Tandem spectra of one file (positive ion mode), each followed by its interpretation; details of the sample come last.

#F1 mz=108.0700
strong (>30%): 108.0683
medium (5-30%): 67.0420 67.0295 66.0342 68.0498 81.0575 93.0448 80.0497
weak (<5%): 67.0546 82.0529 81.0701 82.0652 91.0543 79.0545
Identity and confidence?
Low-mass fragments fit 93.0448 C5H5N2+, 80.0497 C5H6N+, 68.0498 C4H6N+, 67.0295 C3H3N2+, 66.0342 C4H4N+. No confident formula. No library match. RT 367 s.

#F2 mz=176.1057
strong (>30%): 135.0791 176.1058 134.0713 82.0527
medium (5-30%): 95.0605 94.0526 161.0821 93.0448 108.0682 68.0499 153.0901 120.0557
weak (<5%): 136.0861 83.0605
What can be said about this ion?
Best ion formula, uncertain: C9H15NNaO+. Another ion of the same compound would help confirm this. RT 394 s.

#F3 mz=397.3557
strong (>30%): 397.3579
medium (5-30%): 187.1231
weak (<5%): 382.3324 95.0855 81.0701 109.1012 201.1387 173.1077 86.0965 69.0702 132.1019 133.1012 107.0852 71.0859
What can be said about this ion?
Low-mass fragments fit 109.1012 C8H13+, 95.0855 C7H11+, 86.0965 C5H12N+, 81.0701 C6H9+, 69.0702 C5H9+. No confident formula. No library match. RT 356 s.

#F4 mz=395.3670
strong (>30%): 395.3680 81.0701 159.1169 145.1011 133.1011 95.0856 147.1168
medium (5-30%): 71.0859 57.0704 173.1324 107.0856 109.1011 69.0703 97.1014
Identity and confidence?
Ion C29H47+, likely [M+H-2H2O]+ of C29H50O2; structure open. RT 362 s.

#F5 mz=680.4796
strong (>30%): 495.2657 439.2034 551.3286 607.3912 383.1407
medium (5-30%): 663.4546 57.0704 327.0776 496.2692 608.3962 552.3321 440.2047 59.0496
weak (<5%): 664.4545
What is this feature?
Mass differences fit NH3 to 663.4546. Assigned ions: 607.3912 C38H56O4P+, 551.3286 C34H48O4P+, 495.2657 C30H40O4P+, 439.2034 C26H32O4P+. Likely Tris(2,4-di-tert-butylphenyl)phosphate, CC(C)(C)c1ccc(OP(=O)(Oc2ccc(C(C)(C)C)cc2C(C)(C)C)Oc2ccc(C(C)(C)C)cc2C(C)(C)C)c(C(C)(C)C)c1 (C42H63O4P, [M+NH4]+). RT 354 s.
Chance of each structure for C42H63O4P [M+NH4]+: Tris(2,4-di-tert-butylphenyl)phosphate, CC(C)(C)c1ccc(OP(=O)(Oc2ccc(C(C)(C)C)cc2C(C)(C)C)Oc2ccc(C(C)(C)C)cc2C(C)(C)C)c(C(C)(C)C)c1 (0.85); not listed (0.15)

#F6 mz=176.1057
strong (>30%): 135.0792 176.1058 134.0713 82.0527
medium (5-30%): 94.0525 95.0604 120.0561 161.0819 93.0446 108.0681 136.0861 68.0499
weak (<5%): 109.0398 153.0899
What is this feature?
Low-mass fragments fit 68.0499 C4H6N+. No confident formula. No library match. RT 363 s.

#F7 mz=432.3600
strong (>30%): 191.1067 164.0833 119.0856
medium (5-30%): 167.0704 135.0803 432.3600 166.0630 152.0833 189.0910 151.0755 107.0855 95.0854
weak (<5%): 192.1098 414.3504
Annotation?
Low-mass fragments fit 119.0856 C9H11+, 107.0855 C8H11+, 95.0854 C7H11+. Tentative formulas, best first: C24H51NO3P+, score 0.35; C26H46N3O2+, score 0.09. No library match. RT 365 s.

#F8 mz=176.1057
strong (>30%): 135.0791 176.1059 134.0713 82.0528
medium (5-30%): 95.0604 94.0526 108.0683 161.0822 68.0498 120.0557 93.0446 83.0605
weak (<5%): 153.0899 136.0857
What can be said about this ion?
Best ion formula, uncertain: C11H14NO+. The call may need more than this one scan. RT 373 s.

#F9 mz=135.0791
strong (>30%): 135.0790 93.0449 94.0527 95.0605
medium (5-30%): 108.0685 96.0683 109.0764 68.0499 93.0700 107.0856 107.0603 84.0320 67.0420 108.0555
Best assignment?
Mass differences fit HCN to 108.0685, CO to 107.0856. Low-mass fragments fit 107.0856 C8H11+, 95.0605 C5H7N2+, 93.0700 C7H9+, 93.0449 C5H5N2+, 68.0499 C4H6N+. No confident formula. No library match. RT 354 s.

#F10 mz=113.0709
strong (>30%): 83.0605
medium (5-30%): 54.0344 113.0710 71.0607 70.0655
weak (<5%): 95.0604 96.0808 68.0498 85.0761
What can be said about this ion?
Mass differences fit CH2O to 83.0605, C2H2O to 71.0607. Ion C5H9N2O+, likely [M+H]+ of C5H8N2O; structure open. RT 369 s.

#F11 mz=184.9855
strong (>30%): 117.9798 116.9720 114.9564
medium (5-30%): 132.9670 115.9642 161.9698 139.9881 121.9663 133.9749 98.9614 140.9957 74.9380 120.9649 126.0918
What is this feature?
Reads as inorganic or metal-containing ion. RT 378 s.

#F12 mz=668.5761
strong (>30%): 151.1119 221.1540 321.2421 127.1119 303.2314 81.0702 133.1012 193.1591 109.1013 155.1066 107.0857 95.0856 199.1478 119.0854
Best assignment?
Low-mass fragments fit 133.1012 C10H13+, 109.1013 C8H13+, 107.0857 C8H11+, 95.0856 C7H11+, 81.0702 C6H9+. No confident formula. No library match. RT 375 s.

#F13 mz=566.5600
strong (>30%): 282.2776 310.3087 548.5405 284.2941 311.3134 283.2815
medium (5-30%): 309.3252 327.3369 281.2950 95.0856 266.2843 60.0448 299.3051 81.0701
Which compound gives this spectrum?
Low-mass fragments fit 95.0856 C7H11+, 81.0701 C6H9+, 60.0448 C2H6NO+. No confident formula. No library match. RT 392 s.

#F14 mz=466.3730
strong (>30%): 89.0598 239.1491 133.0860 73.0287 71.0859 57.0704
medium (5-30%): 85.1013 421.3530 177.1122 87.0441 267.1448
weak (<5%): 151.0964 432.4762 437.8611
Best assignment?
Mass differences fit CH3NO to 421.3530. Ion C24H52NO7+, likely [M+NH4]+ of C24H48O7; structure open. A better scan would help confirm this. RT 388 s.
Chance of each structure for C24H48O7 [M+NH4]+: CCCCCCCCCCCCCC(=O)OCCOCCOCCOCCOCCO (0.06); CCCCCCCCCCCCCOCCOCCOCCOCCOCCOC=O (in silico) (0.05); CCCCCCCCCCCCOCCOCCOCCOCCOCCOC(C)=O (0.03); not listed (0.86)

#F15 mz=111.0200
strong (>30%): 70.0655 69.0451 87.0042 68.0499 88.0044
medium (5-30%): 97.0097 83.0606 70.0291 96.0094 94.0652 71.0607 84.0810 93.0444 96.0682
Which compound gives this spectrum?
No confident formula. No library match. RT 357 s.

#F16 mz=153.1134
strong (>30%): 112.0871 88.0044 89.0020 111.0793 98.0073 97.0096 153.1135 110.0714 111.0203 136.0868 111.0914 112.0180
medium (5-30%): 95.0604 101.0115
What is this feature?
Mass differences fit NH3 to 136.0868. Best ion formula, uncertain: C7H13N4+. RT 393 s.

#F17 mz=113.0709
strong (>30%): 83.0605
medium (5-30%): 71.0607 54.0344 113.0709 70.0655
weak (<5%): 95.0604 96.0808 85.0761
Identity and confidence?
Mass differences fit CH2O to 83.0605, C2H2O to 71.0607. Ion C5H9N2O+, likely [M+H]+ of C5H8N2O; structure open. RT 392 s.

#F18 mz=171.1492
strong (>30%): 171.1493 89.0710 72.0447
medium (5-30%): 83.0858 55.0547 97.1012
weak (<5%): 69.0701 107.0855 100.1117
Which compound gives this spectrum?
Fragment formulas: 89.0710 C3H9N2O+, 83.0858 C6H11+, 72.0447 C3H6NO+, 55.0547 C4H7+. Ion C9H19N2O+, likely [M+H]+ of C9H18N2O; structure open. RT 356 s.
Chance of each structure for C9H18N2O [M+H]+: 3-Cyclohexyl-1,1-dimethylurea, CN(C)C(=O)NC1CCCCC1 (0.28); not listed (0.72)

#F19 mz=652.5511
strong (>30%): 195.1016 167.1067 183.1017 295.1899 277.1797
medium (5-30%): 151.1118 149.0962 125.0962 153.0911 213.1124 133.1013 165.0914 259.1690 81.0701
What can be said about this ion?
Tentative formulas, best first: C39H74NO6+, score 0.70. If right, neutral C39H70O6, [M+NH4]+. Under C39H74NO6+: assigned ions: 295.1899 C17H27O4+, 277.1797 C17H25O3+, 195.1016 C11H15O3+, 183.1017 C10H15O3+, 167.1067 C10H15O2+, 151.1118 C10H15O+. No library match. RT 355 s.

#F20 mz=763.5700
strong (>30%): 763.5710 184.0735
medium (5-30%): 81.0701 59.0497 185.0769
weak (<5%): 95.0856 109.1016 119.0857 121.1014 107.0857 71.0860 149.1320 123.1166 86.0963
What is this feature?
Best ion formula, uncertain: C44H80N2O6P+. A better scan would help confirm this. RT 399 s.

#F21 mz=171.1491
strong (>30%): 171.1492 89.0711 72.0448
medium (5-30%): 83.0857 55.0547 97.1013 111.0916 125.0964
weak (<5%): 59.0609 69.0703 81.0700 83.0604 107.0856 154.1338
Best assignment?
Assigned ions: 89.0711 C3H9N2O+, 83.0857 C6H11+, 72.0448 C3H6NO+. Ion C9H19N2O+, likely [M+H]+ of C9H18N2O; structure open. RT 392 s.
Chance of each structure for C9H18N2O [M+H]+: 3-Cyclohexyl-1,1-dimethylurea, CN(C)C(=O)NC1CCCCC1 (0.27); not listed (0.73)

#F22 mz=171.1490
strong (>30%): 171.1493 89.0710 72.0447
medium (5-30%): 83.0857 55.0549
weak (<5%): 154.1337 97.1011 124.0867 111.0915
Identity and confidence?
Assigned ions: 89.0710 C3H9N2O+, 83.0857 C6H11+, 72.0447 C3H6NO+, 55.0549 C4H7+. Ion C9H19N2O+, likely [M+H]+ of C9H18N2O; structure open. RT 382 s.
Chance of each structure for C9H18N2O [M+H]+: 3-Cyclohexyl-1,1-dimethylurea, CN(C)C(=O)NC1CCCCC1 (0.28); not listed (0.72)

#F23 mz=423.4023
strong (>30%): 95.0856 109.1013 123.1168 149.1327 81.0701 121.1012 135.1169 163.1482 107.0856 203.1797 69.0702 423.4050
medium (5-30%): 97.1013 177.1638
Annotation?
Low-mass fragments fit 149.1327 C11H17+, 123.1168 C9H15+, 109.1013 C8H13+, 95.0856 C7H11+, 81.0701 C6H9+. No confident formula. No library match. RT 364 s.

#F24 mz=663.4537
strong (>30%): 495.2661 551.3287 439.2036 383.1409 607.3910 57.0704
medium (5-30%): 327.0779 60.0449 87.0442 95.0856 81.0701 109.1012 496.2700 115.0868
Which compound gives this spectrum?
Mass differences fit C4H8 to 607.3910. Low-mass fragments fit 95.0856 C7H11+, 87.0442 C4H7O2+, 81.0701 C6H9+, 60.0449 C2H6NO+, 57.0704 C4H9+. No confident formula. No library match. RT 364 s.

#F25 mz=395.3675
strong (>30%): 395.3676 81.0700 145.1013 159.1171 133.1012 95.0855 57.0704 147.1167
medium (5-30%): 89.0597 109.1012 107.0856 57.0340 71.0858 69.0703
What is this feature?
Ion C29H47+, likely [M+H-2H2O]+ of C29H50O2; structure open. Likely class: Steroids and steroid derivatives. RT 388 s.

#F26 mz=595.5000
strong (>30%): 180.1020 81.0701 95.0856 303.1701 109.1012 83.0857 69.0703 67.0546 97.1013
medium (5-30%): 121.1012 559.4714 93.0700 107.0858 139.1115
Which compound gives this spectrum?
Low-mass fragments fit 109.1012 C8H13+, 95.0856 C7H11+, 83.0857 C6H11+, 81.0701 C6H9+, 69.0703 C5H9+. No confident formula. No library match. RT 373 s.

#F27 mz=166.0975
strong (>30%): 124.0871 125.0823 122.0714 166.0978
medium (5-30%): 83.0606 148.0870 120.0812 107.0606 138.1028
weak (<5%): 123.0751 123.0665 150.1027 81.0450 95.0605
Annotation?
Mass differences fit C2H2O to 124.0871. Peaks explained: 124.0871 C6H10N3+, 122.0714 C6H8N3+, 83.0606 C4H7N2+. Ion C8H12N3O+, likely [M+H]+ of C8H11N3O; structure open. RT 377 s.
Chance of each structure for C8H11N3O [M+H]+: N-[(2-methylpyrimidin-4-yl)methyl]acetamide, CC(=O)NCc1ccnc(C)n1 (0.05); CC(=O)Cc1cnc(C)nc1N (in silico) (0.05); Cc1ncc(CCC=O)c(N)n1 (in silico) (0.03); not listed (0.87)

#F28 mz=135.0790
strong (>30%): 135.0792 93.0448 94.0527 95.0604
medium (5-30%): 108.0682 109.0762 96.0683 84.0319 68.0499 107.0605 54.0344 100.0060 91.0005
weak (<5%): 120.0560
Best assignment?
Mass differences fit HCN to 108.0682. Low-mass fragments fit 107.0605 C6H7N2+, 95.0604 C5H7N2+, 93.0448 C5H5N2+, 68.0499 C4H6N+. No confident formula. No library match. RT 385 s.

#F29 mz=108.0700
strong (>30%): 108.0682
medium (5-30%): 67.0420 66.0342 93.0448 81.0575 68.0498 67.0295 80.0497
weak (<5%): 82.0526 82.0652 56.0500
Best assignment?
Low-mass fragments fit 93.0448 C5H5N2+, 80.0497 C5H6N+, 68.0498 C4H6N+, 67.0295 C3H3N2+, 66.0342 C4H4N+. No confident formula. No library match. RT 388 s.

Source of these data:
Acquired on: Q Exactive
Run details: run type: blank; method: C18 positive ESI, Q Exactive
Project: Amerindians UrbanizationGradient
Tags: feces, urine, skin, urban
